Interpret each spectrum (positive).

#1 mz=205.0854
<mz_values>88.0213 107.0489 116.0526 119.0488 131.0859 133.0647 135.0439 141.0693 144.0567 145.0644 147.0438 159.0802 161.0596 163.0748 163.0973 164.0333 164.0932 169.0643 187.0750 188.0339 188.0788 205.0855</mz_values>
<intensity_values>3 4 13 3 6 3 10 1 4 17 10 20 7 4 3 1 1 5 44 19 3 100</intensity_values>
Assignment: C12H13O3+; most likely C12H12O3 as [M+H]+. No structure assigned. Estimated probability 0.90. Eluted at 600 s.
Peak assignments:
  107.0489: C7H7O+ (C5H6O2 lost)
  119.0488: C8H7O+ (C4H6O2 lost)
  131.0859: C10H11+ (C2H2O3 lost)
  133.0647: C9H9O+ (C3H4O2 lost)
  135.0439: C8H7O2+ (C4H6O lost)
  145.0644: C10H9O+ (C2H4O2 lost)
  147.0438: C9H7O2+ (C3H6O lost)
  159.0802: C11H11O+ (CH2O2 lost)
  161.0596: C10H9O2+ (C2H4O lost)
  163.0748: C10H11O2+ (C2H2O lost)
  169.0643: C12H9O+ (2 H2O lost)
  187.0750: C12H11O2+ (H2O lost)
  205.0855: C12H13O3+ (precursor)

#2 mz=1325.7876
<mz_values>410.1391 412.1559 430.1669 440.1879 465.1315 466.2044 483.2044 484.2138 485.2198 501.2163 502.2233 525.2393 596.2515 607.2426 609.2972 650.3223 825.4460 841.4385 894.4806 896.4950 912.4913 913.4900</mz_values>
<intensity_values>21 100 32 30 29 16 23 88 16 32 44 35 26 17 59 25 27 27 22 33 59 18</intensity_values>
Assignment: Unknown. Eluted at 710 s.

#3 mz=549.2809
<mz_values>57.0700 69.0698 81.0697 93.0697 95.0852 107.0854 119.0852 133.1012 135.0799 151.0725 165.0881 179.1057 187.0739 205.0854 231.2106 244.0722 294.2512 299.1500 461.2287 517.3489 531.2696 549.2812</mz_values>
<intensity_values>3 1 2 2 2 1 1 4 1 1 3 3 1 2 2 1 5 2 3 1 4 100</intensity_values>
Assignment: Best ion formula, uncertain: C31H42NaO7+. Estimated probability 0.57. Eluted at 439 s.
Peak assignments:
  57.0700: C4H9+
  69.0698: C5H9+
  81.0697: C6H9+
  93.0697: C7H9+
  95.0852: C7H11+
  107.0854: C8H11+
  119.0852: C9H11+
  133.1012: C10H13+
  135.0799: C9H11O+
  151.0725: C7H12NaO2+
  165.0881: C8H14NaO2+
  179.1057: C11H15O2+
  205.0854: C12H13O3+
  231.2106: C17H27+
  244.0722: C14H12O4+•
  461.2287: C27H34NaO5+ (C4H8O2 lost)
  531.2696: C31H40NaO6+ (H2O lost)
  549.2812: C31H42NaO7+ (precursor)

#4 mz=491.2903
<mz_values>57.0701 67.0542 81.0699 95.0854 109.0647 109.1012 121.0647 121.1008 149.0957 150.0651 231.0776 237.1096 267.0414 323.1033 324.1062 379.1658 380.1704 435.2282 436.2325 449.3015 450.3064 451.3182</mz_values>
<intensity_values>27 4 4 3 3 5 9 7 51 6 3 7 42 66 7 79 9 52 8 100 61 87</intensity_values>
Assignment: C28H44O5P+; most likely C28H43O5P as [M+H]+. No structure assigned. Estimated probability 0.91. Eluted at 492 s.
Peak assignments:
  57.0701: C4H9+
  81.0699: C6H9+
  109.1012: C8H13+
  121.0647: C8H9O+
  121.1008: C9H13+
  149.0957: C10H13O+
  267.0414: C12H12O5P+
  323.1033: C16H20O5P+
  379.1658: C20H28O5P+
  435.2282: C24H36O5P+ (C4H8 lost)

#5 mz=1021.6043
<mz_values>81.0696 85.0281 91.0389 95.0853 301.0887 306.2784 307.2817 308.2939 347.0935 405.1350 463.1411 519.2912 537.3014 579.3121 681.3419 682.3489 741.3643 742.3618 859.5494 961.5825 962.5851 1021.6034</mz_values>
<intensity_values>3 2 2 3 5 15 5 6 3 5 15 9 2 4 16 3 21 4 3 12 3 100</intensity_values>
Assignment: Mass differences fit C2H4O2 to 961.5825. Fragments with one fitting formula: 95.0853 C7H11+, 91.0389 C3H7O3+, 85.0281 C4H5O2+, 81.0696 C6H9+. Eluted at 558 s.

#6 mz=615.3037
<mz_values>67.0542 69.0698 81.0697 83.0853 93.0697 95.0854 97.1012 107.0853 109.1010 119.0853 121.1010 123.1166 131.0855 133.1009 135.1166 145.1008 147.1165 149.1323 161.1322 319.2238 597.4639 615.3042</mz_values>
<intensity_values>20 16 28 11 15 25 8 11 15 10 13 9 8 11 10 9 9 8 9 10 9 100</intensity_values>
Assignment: Fragments with one fitting formula: 161.1322 C12H17+, 149.1323 C11H17+, 147.1165 C11H15+, 145.1008 C11H13+, 135.1166 C10H15+, 133.1009 C10H13+, 131.0855 C10H11+, 123.1166 C9H15+, 121.1010 C9H13+, 119.0853 C9H11+, 109.1010 C8H13+, 107.0853 C8H11+, 97.1012 C7H13+, 95.0854 C7H11+, 93.0697 C7H9+, 83.0853 C6H11+, 81.0697 C6H9+, 69.0698 C5H9+, 67.0542 C5H7+. Tentative formulas, best first: C27H51O13S+ (score 0.10, explains 91%). Eluted at 511 s.

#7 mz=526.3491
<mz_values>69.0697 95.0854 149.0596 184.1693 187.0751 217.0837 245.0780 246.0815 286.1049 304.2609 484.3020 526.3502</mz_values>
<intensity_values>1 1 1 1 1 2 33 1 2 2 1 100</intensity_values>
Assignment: Best ion formula, uncertain: C30H49NNaO5+. Estimated probability 0.61. Eluted at 475 s.
Peak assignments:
  187.0751: C12H11O2+
  217.0837: C11H14NaO3+
  245.0780: C12H14NaO4+
  286.1049: C14H17NNaO4+
  304.2609: C18H35NNaO+
  526.3502: C30H49NNaO5+ (precursor)

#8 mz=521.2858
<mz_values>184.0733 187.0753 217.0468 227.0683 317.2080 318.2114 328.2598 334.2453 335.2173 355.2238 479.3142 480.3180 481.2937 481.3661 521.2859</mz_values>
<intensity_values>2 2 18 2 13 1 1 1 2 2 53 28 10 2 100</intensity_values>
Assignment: Best ion formula, uncertain: C30H42NaO6+. Another ion of the same compound would help confirm this. Eluted at 461 s.

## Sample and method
Organism: Alternaria
MS platform: Q Exactive
Sample metadata: extract: ethyl acetate; material: fungal culture extract; time: 3 weeks; method: C18 reverse phase, positive ESI, Q Exactive
Data set: Chemical and Genetic Fungal Diversity
Keywords: LCMS, ALTERNARIA
